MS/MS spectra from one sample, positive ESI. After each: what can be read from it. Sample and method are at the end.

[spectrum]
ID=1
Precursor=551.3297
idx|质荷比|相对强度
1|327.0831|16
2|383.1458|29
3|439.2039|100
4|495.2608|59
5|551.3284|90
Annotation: Best ion formula, uncertain: C34H48O4P+. This ion alone may not settle the call. It comes off at 5.8 min.

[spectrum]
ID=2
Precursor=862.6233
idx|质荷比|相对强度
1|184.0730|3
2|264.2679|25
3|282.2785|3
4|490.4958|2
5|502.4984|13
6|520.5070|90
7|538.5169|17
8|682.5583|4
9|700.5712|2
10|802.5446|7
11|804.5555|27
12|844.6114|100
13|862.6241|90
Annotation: A weak lead: Hex2Cer 34:1;O2, C46H87NO13, [M+H]+. It comes off at 6.0 min.
Peak assignments: 264.2679 C18H34N+; 502.4984 C34H64NO+; 520.5070 C34H66NO2+; 538.5169 C34H68NO3+; 804.5555 C43H80O13+•; 844.6114 C46H86NO12+; 862.6241 precursor

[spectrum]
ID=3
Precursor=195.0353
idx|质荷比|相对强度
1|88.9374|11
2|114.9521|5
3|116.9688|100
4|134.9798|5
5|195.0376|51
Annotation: Reads as inorganic or metal-containing ion. It comes off at 5.2 min.

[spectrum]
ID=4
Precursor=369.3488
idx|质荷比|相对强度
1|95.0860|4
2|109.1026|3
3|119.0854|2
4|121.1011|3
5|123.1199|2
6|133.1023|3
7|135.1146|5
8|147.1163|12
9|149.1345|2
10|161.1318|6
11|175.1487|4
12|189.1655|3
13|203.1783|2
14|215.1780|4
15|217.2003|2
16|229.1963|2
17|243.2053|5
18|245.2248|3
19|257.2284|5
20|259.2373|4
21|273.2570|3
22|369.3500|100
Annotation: [M+H-2H2O]+ of C27H48O2; a weak lead is 5beta-cholestane-3alpha,7alpha-diol, CC(C)CCCC(C)C1CCC2C3C(O)CC4CC(O)CCC4(C)C3CCC12C or something close to it. Likely class: Steroids and steroid derivatives. It comes off at 6.3 min.
Peak assignments: 95.0860 C7H11+; 119.0854 C9H11+; 121.1011 C9H13+; 133.1023 C10H13+; 147.1163 C11H15+; 161.1318 C12H17+; 175.1487 C13H19+; 229.1963 C17H25+; 257.2284 C19H29+; 273.2570 C20H33+; 369.3500 precursor
Possible structures for C27H48O2 [M+H-2H2O]+ (probability): 13% 5-beta-cholestan-3-beta,6-beta-diol, CC(C)CCCC(C)C1CCC2C3CC(O)C4CC(O)CCC4(C)C3CCC12C; 6% CC(C)CCCC(C)C1CCC2C3CCC4CC(O)CC(O)C4(C)C3CCC12C; 5% 5beta-cholestane-3alpha,7alpha-diol, CC(C)CCCC(C)C1CCC2C3C(O)CC4CC(O)CCC4(C)C3CCC12C; 5% 5alpha-Hydroxycholesterol, CC(C)CCCC(C)C1CCC2C3CCC4(O)CC(O)CCC4(C)C3CCC12C; 71% something else

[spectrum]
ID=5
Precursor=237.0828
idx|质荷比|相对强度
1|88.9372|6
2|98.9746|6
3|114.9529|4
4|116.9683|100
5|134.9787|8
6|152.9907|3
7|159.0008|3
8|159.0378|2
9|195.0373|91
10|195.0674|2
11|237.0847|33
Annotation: Probably not a sample metabolite as such: calcium adduct ion, CaC8H21O3S+. It comes off at 5.2 min.

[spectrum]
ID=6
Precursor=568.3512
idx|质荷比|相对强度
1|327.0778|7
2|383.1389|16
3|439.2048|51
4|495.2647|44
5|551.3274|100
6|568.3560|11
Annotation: Likely formula C34H47O4P ([M+NH4]+, ion C34H51NO4P+). It comes off at 5.8 min.
Peak assignments: 327.0778 C18H16O4P+; 383.1389 C22H24O4P+; 439.2048 C26H32O4P+; 495.2647 C30H40O4P+; 551.3274 C34H48O4P+; 568.3560 precursor
Possible structures for C34H47O4P [M+NH4]+ (probability): 22% bis(2,4-ditert-butylphenyl) phenyl phosphate, CC(C)(C)c1ccc(OP(=O)(Oc2ccccc2)Oc2ccc(C(C)(C)C)cc2C(C)(C)C)c(C(C)(C)C)c1; 12% CC(C)(C)c1ccc(OP(=O)(Oc2ccc(C(C)(C)C)cc2)Oc2ccc(C(C)(C)C)cc2C(C)(C)C)cc1 (in silico); 66% something else

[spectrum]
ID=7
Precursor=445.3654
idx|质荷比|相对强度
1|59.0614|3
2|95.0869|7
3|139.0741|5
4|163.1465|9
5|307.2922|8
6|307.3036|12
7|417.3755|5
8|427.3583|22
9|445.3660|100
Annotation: Ion formula C29H49O3+; adduct and structure open. This scan alone may not settle the call. It comes off at 5.2 min.

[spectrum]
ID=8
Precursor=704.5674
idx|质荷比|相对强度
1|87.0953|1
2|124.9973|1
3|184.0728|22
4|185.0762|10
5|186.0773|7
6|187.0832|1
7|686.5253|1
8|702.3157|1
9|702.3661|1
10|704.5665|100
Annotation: Best ion formula, uncertain: C38H79N3O6P+. This ion alone may not settle the call. It comes off at 5.4 min.

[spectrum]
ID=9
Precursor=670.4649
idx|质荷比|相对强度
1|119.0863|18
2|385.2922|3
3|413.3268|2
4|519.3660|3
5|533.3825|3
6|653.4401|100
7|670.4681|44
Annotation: Likely formula C40H60O7 ([M+NH4]+, ion C40H64NO7+). It comes off at 5.5 min.
Peak assignments: 119.0863 C9H11+; 653.4401 C40H61O7+; 670.4681 precursor
Possible structures for C40H60O7 [M+NH4]+ (probability): 30% CCCCCCCCCCCCCCCCCC(=O)OCC(O)C1OC(c2ccc(C)cc2)OC2COC(c3ccc(C)cc3)OC21; 3% CCCCCCCCCCCCCCCCCC(=O)OCC(O)C1OC(c2ccc(C)c(C)c2)OC2COC(c3ccccc3)OC21 (in silico); 3% CCCCCCCCCCCCCCCC(=O)OCC(O)C1OC(c2ccc(CC)cc2)OC2COC(c3ccc(CC)cc3)OC21 (in silico); 64% something else

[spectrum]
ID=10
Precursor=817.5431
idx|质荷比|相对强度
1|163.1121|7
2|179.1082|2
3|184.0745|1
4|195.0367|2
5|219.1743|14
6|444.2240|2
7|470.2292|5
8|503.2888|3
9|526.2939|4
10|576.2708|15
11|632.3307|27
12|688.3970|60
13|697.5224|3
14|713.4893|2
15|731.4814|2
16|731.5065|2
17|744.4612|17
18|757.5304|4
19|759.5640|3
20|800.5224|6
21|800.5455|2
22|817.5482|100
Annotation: Best ion formula, uncertain: C48H73N4O7+. This scan alone may not settle the call. It comes off at 5.2 min.
Peak assignments: 163.1121 C11H15O+; 219.1743 C15H23O+; 470.2292 C25H32N3O6+; 576.2708 C32H38N3O7+; 632.3307 C36H46N3O7+; 688.3970 C40H54N3O7+; 744.4612 C44H62N3O7+; 757.5304 C46H69N4O5+; 800.5224 C48H70N3O7+; 817.5482 precursor

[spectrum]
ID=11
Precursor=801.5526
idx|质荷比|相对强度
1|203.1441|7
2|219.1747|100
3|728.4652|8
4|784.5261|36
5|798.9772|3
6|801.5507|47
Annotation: Tentatively Irganox 3114, CC(C)(C)c1cc(Cn2c(=O)n(Cc3cc(C(C)(C)C)c(O)c(C(C)(C)C)c3)c(=O)n(Cc3cc(C(C)(C)C)c(O)c(C(C)(C)C)c3)c2=O)cc(C(C)(C)C)c1O (C48H69N3O6, [M+NH4]+). Likely class: Benzene and substituted derivatives. It comes off at 5.7 min.
Peak assignments: 203.1441 C14H19O+; 219.1747 C15H23O+; 728.4652 C44H62N3O6+; 784.5261 C48H70N3O6+; 801.5507 precursor
Possible structures for C48H69N3O6 [M+NH4]+ (probability): 66% Irganox 3114, CC(C)(C)c1cc(Cn2c(=O)n(Cc3cc(C(C)(C)C)c(O)c(C(C)(C)C)c3)c(=O)n(Cc3cc(C(C)(C)C)c(O)c(C(C)(C)C)c3)c2=O)cc(C(C)(C)C)c1O; 34% something else

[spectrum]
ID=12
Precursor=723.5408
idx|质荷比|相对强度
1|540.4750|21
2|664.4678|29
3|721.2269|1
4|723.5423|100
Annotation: A weak lead: SM 34:2;O2, C39H77N2O6P, [M+Na]+. It comes off at 5.4 min.
Peak assignments: 664.4678 C36H68NNaO6P+; 723.5423 precursor

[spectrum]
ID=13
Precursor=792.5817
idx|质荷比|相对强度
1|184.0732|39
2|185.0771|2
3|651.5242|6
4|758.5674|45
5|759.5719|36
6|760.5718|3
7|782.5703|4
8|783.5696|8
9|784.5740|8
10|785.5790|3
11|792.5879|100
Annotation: Ion formula C46H83NO7P+; adduct and structure open. It comes off at 6.4 min.

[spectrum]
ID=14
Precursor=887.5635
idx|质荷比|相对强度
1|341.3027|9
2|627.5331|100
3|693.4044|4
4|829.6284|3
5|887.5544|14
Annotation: A weak lead: PI 38:4, C47H83O13P, [M+H]+. It comes off at 5.9 min.
Peak assignments: 627.5331 C41H71O4+

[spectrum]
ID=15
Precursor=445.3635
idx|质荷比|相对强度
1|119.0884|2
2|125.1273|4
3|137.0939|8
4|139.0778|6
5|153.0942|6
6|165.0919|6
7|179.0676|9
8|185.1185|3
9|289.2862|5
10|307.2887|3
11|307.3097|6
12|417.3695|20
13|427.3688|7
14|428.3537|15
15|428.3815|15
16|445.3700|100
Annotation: Best ion formula, uncertain: C29H49O3+. This scan alone may not settle the call. It comes off at 5.6 min.

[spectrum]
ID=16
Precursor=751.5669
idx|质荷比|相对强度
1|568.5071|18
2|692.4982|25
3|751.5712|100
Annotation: [M+Na]+ of SM 36:2;O2, C41H81N2O6P. It comes off at 6.2 min.
Peak assignments: 692.4982 C38H72NNaO6P+; 751.5712 precursor

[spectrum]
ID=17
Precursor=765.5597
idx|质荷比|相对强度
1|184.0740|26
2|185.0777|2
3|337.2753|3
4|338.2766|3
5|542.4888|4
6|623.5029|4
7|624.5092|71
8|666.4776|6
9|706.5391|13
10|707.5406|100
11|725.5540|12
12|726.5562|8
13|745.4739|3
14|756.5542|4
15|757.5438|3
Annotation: Probably PC O-36:6, C44H78NO7P, as [M+H]+. What was isolated is the M+1 isotope of that ion. It comes off at 6.1 min.

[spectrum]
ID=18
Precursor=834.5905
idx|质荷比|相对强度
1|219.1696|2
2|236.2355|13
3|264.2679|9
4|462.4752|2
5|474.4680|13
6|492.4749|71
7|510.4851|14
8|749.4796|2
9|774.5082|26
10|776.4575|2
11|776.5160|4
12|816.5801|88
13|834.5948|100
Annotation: A weak lead: Hex2Cer 32:1;O2, C44H83NO13, [M+H]+. It comes off at 5.3 min.

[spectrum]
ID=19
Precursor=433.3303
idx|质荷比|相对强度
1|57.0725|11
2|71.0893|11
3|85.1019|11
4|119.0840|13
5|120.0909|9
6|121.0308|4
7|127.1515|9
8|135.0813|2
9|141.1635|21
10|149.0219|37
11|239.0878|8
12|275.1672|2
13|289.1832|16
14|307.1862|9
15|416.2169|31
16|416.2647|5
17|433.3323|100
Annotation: Ion formula C27H45O4+; adduct and structure open. This scan alone may not settle the call. It comes off at 5.2 min.

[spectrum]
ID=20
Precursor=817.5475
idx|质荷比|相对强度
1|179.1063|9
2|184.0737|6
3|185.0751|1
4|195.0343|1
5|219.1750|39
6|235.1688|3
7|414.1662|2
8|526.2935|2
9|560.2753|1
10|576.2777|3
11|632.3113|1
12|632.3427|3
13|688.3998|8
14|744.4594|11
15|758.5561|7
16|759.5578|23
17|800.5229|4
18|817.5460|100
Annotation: Best ion formula, uncertain: C48H73N4O7+. Likely class: Benzene and substituted derivatives. This scan alone may not settle the call. It comes off at 5.9 min.
Peak assignments: 179.1063 C11H15O2+; 219.1750 C15H23O+; 235.1688 C15H23O2+; 414.1662 C21H24N3O6+; 688.3998 C40H54N3O7+; 744.4594 C44H62N3O7+; 759.5578 C47H73N3O5+•; 800.5229 C48H70N3O7+; 817.5460 precursor
Possible structures for C48H69N3O7 [M+NH4]+ (probability): 7% CC(C)(C)c1cc(Cn2c(=O)n(Cc3cc(C(C)(C)C)c(O)c(C(C)(C)C)c3)c(=O)n(Cc3cc(C(C)(C)C)c(O)c(C(C)(C)CO)c3)c2=O)cc(C(C)(C)C)c1O (in silico); 5% CC(C)(C)c1cc(Cn2c(=O)n(Cc3cc(C(C)(C)C)c(O)c(C(C)(C)C)c3)c(=O)n(Cc3cc(C(C)(C)C)c(O)c(C(C)(C)C)c3O)c2=O)cc(C(C)(C)C)c1O (in silico); 88% something else

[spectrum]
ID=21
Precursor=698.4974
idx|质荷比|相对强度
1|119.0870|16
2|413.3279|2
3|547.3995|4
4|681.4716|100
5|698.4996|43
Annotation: Best ion formula, uncertain: C42H68NO7+. It comes off at 6.2 min.
Peak assignments: 681.4716 C42H65O7+; 698.4996 precursor
Possible structures for C42H64O7 [M+NH4]+ (probability): 14% CCCCCCCCCCCCCCCCCC(=O)OCC(O)C1OC(c2ccc(C)c(C)c2)OC2COC(c3ccc(C)c(C)c3)OC21; 86% something else

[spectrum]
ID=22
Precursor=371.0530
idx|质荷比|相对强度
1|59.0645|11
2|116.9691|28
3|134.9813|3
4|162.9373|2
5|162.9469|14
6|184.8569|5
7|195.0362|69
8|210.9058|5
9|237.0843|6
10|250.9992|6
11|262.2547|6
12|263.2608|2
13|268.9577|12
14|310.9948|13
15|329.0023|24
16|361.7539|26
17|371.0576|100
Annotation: Reads as metal adduct ion. This scan alone may not settle the call. It comes off at 5.4 min.

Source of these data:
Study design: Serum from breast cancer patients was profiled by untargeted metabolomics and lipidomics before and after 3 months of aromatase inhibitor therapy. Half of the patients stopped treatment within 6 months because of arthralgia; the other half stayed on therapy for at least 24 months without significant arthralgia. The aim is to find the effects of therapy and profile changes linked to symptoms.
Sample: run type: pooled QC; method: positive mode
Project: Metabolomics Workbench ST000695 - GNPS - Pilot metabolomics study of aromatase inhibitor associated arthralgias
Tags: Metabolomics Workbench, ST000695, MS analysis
